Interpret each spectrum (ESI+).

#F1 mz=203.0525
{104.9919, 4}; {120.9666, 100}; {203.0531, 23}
Tentative composition C7H8N4NaO2+. This ion alone may not settle the call. Much of the strong signal is not assigned to this ion. Retention time: 23 s.

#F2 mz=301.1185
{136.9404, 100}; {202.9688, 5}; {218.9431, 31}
Tentative composition C16H17N2O4+. May be an in-source fragment. Much of the strong signal is not assigned to this ion. Retention time: 23 s.

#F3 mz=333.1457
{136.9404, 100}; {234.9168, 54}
Tentative composition C17H21N2O5+. May be an in-source fragment. Much of the strong signal is not assigned to this ion. Retention time: 23 s.

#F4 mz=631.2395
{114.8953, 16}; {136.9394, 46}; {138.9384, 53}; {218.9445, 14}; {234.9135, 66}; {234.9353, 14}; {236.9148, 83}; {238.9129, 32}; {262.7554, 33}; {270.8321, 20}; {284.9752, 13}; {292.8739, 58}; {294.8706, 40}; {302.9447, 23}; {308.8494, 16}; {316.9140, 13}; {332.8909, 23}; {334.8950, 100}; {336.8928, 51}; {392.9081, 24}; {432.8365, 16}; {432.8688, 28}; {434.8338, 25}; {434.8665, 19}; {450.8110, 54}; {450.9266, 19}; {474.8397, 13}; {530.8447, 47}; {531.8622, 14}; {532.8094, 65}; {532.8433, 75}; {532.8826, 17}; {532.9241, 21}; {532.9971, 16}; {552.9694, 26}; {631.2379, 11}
Tentative composition C33H35N4O9+. This ion alone may not settle the call. Much of the strong signal is not assigned to this ion. Retention time: 23 s.

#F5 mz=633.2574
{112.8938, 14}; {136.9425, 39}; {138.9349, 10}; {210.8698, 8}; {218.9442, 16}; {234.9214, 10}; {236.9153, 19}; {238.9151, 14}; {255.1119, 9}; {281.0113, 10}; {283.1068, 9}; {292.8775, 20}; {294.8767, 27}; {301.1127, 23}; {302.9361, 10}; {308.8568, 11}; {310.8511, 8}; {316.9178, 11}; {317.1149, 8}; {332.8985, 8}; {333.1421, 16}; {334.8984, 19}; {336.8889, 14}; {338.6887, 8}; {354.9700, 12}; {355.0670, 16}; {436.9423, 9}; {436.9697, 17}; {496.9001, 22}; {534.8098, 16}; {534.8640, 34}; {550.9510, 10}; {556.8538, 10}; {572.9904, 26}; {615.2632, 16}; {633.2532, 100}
Tentative composition C33H37N4O9+. A better scan would help confirm this. Much of the strong signal is not assigned to this ion. Retention time: 24 s.

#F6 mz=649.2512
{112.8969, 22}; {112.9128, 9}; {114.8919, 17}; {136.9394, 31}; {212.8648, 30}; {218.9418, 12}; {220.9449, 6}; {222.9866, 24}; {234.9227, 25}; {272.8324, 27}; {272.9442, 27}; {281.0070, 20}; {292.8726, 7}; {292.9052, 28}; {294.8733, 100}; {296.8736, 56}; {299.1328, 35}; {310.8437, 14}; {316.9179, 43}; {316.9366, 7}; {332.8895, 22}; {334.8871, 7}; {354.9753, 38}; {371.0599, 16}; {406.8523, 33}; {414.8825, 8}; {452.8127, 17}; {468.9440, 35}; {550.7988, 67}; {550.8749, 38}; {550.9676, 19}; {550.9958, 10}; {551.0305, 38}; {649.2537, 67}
Ion formula C33H37N4O10+; adduct and structure open. A better scan would help confirm this. Much of the strong signal is not assigned to this ion. Retention time: 24 s.

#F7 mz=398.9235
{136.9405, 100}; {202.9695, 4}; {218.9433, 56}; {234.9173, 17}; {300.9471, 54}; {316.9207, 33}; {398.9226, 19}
Likely inorganic or metal-containing ion. Estimated probability 0.80. Retention time: 25 s.

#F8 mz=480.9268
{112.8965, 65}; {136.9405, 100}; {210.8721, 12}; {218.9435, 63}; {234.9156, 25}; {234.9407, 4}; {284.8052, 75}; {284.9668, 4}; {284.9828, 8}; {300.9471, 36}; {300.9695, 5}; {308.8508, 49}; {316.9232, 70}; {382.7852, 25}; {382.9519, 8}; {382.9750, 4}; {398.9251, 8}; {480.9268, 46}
Likely inorganic or metal-containing ion. Estimated probability 0.80. Retention time: 25 s.

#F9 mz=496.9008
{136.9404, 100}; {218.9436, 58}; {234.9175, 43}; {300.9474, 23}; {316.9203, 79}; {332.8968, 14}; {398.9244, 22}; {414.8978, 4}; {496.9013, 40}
Likely inorganic or metal-containing ion. Estimated probability 0.80. Retention time: 25 s.

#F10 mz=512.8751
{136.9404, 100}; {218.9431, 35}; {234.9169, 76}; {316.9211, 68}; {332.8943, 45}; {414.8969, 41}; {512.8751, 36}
Likely inorganic or metal-containing ion. Estimated probability 0.80. Retention time: 25 s.

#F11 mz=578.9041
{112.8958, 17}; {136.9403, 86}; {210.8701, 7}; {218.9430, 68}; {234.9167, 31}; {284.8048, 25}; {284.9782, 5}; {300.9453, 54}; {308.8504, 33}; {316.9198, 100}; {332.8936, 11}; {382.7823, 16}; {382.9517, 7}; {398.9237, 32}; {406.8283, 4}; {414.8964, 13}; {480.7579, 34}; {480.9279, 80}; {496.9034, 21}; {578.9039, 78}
Likely inorganic or metal-containing ion. Estimated probability 0.80. Retention time: 25 s.

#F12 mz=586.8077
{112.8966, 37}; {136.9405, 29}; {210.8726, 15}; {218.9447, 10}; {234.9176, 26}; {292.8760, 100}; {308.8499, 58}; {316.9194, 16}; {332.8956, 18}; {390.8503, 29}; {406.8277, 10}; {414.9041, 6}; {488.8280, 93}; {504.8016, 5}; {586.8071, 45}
Likely inorganic or metal-containing ion. Estimated probability 0.80. Retention time: 26 s.

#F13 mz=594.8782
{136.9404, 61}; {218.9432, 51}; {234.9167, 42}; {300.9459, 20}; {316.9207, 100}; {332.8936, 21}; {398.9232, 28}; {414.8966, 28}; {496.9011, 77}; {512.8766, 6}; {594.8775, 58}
Likely inorganic or metal-containing ion. Estimated probability 0.80. Retention time: 26 s.

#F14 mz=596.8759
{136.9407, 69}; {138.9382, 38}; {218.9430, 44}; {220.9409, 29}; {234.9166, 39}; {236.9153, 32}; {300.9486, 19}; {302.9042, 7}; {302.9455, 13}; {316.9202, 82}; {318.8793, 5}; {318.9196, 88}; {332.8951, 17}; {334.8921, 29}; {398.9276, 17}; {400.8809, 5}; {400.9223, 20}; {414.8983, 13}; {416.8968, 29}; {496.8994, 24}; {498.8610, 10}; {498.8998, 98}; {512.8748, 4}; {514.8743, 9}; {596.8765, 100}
Likely inorganic or metal-containing ion. Estimated probability 0.80. Retention time: 26 s.

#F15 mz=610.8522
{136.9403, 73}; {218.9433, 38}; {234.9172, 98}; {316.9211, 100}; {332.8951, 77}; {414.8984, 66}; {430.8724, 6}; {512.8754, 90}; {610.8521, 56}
Likely inorganic or metal-containing ion. Estimated probability 0.80. Retention time: 26 s.

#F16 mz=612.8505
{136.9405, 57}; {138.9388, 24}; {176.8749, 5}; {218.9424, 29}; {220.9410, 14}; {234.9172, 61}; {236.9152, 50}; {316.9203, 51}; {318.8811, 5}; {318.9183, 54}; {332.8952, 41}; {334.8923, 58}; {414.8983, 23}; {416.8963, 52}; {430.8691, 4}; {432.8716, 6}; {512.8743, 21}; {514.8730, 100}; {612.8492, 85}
Likely inorganic or metal-containing ion. Estimated probability 0.80. Retention time: 26 s.

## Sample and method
Sample origin: Homo sapiens
Method: QTOF positive mode
Material: plasma
Data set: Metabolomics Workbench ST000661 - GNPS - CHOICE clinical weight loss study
Tags: Metabolomics Workbench, ST000661, MS analysis
Repository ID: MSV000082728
